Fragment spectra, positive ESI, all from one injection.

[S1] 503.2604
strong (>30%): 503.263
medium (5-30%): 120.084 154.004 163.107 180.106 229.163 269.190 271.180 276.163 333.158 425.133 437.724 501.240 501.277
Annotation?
Best ion formula, uncertain: C26H40NaO8+. This ion alone may not settle the call. Retention time: 3.0 min.

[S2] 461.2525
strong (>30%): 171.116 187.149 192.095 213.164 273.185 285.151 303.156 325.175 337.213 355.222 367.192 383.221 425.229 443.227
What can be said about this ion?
Losses from the precursor: 2 H2O to 425.229. Best ion formula, uncertain: C26H37O7+. A better scan would help confirm this. Retention time: 3.0 min.

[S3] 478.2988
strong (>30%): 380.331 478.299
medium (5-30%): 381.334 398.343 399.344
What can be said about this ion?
Losses from the precursor: SO3 to 398.343. Best ion formula, uncertain: C27H44NO4S+. Class: Steroids and steroid derivatives. Retention time: 3.0 min.

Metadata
Organism or sample type: Homo sapiens
MS platform: maXis
This injection: material: feces; method: reverse phase C18, ESI positive, maXis II; extract: methanol-water (1:1); clinical group: healthy
Study: twin study
Accession: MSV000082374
